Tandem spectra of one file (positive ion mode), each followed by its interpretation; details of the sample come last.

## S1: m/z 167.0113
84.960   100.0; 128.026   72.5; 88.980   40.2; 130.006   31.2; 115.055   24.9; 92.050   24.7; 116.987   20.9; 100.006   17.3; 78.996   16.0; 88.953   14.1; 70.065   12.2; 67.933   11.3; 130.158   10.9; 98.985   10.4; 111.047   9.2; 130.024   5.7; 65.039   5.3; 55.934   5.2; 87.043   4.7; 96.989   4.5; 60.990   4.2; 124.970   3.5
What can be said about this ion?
No annotation. It comes off at 844 s.

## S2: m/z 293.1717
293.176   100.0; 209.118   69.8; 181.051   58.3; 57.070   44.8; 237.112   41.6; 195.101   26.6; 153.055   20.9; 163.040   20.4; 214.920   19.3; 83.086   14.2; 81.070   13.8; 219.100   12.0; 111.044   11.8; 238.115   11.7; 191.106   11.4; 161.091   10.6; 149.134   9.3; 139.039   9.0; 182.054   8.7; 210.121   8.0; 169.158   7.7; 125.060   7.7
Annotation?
Mass differences fit C4H8 to 237.112. Small ions: 125.060 C7H9O2+, 111.044 C6H7O2+, 83.086 C6H11+, 81.070 C6H9+, 57.070 C4H9+. It comes off at 844 s.

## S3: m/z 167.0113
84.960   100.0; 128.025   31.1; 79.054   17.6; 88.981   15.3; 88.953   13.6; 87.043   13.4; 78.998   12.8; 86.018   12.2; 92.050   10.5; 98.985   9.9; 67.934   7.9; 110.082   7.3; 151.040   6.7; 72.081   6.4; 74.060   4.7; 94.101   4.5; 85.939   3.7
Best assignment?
Unassigned. It comes off at 846 s.

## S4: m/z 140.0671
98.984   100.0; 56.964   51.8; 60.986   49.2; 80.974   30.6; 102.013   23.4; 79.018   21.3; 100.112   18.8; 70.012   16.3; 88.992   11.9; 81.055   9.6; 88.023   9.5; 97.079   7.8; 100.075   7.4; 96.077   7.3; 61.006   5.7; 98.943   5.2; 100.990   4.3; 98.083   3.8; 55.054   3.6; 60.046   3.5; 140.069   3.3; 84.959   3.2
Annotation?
Unassigned. It comes off at 846 s.

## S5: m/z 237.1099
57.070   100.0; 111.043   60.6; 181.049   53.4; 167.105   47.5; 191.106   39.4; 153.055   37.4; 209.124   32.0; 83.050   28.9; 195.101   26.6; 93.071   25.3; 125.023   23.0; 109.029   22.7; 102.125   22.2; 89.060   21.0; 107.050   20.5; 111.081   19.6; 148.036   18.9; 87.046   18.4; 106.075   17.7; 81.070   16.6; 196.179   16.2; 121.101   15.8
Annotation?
Composition C13H17O4+; not identified further. It comes off at 847 s.

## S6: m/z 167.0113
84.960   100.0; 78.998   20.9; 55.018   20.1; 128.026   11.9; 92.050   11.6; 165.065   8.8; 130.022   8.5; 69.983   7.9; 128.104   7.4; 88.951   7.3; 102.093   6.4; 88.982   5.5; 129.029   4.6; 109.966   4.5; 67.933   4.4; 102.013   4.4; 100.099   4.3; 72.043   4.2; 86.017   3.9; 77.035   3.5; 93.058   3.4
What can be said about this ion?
Small ions: 55.018 C3H3O+. It comes off at 848 s.

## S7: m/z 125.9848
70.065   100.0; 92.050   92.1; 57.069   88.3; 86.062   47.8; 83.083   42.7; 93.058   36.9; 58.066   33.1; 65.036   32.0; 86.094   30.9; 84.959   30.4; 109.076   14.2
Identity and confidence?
No confident match or formula. It comes off at 849 s.

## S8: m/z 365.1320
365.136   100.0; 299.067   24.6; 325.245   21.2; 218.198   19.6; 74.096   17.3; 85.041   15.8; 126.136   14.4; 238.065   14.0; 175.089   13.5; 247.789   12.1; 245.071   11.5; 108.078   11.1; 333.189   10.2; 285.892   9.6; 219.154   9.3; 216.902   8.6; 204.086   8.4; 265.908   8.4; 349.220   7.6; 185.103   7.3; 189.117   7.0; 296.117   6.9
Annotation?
Small ions: 74.096 C4H12N+. It comes off at 851 s.

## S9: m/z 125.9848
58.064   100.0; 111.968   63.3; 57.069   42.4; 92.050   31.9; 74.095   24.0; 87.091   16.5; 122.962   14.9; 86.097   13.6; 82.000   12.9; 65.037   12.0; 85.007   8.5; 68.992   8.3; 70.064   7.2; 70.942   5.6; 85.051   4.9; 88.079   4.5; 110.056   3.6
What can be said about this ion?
No annotation. It comes off at 851 s.

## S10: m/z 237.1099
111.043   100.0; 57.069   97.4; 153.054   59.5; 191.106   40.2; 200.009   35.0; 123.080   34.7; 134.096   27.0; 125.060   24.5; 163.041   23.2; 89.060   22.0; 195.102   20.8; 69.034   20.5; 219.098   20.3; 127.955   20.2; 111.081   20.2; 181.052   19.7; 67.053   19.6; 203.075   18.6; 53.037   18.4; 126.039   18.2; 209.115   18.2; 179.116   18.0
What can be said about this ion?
C13H17O4+; most likely C13H16O4 as [M+H]+. No structure assigned. It comes off at 852 s.

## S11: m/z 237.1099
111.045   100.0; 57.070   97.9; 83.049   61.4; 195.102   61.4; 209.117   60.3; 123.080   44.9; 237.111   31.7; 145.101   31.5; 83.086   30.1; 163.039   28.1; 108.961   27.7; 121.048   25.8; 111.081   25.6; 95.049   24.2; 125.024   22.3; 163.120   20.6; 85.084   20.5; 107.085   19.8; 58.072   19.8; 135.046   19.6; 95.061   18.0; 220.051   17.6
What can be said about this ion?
Mass differences fit CO to 209.117, C2H2O to 195.102. Small ions: 145.101 C11H13+, 111.081 C7H11O+, 111.045 C6H7O2+, 107.085 C8H11+, 95.049 C6H7O+, 83.086 C6H11+, 57.070 C4H9+. It comes off at 854 s.

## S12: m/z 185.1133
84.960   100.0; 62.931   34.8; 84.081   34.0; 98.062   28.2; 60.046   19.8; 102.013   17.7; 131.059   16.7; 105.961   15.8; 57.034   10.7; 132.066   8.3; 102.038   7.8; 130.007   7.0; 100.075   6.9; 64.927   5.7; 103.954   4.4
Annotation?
No annotation. It comes off at 856 s.

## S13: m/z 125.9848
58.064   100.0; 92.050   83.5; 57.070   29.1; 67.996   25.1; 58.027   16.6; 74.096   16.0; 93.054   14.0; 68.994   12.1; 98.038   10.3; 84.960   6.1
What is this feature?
No confident match or formula. It comes off at 857 s.

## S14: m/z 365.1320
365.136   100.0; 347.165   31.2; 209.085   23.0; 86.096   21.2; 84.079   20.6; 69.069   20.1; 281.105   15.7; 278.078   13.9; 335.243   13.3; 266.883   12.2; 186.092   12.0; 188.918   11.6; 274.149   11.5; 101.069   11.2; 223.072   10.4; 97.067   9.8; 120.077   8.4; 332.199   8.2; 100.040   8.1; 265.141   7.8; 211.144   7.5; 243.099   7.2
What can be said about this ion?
Small ions: 100.040 C4H6NO2+, 86.096 C5H12N+. Possible markers: 86.096 (leucine or isoleucine immonium). It comes off at 859 s.

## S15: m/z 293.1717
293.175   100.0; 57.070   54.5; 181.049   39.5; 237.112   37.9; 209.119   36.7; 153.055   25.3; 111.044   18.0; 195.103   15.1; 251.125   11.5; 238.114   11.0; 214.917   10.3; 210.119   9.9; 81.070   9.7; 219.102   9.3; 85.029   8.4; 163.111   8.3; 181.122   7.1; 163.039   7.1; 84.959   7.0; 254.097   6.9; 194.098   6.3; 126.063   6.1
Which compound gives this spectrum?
Mass differences fit C4H8 to 237.112. Ranked ion formulas (unconfirmed): C17H25O4+ (73% of fragment height). Top candidate: [M+H]+ of C17H24O4. Assuming C17H25O4+: assigned ions: 237.112 C13H17O4+, 219.102 C13H15O3+, 209.119 C12H17O3+, 195.103 C11H15O3+, 181.122 C11H17O2+, 181.049 C9H9O4+, 163.111 C11H15O+, 163.039 C9H7O3+, 153.055 C8H9O3+, 111.044 C6H7O2+, 85.029 C4H5O2+, 81.070 C6H9+, 57.070 C4H9+. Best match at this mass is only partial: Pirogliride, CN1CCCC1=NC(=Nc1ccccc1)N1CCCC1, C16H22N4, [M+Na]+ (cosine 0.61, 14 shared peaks). It comes off at 864 s.

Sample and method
Organism or sample type: Streptomyces sp.
Preparation in this study: Extracts of broth and mycelium from cultures in medium A and GYM, some with XAD resin; Agilent 6550 Q-TOF LC-MS; data converted to mzXML.
Run details: material: culture broth; strain: CBMAI 2043
Title: Endophytic Streptomyces sp. CBMAI 2043
MassIVE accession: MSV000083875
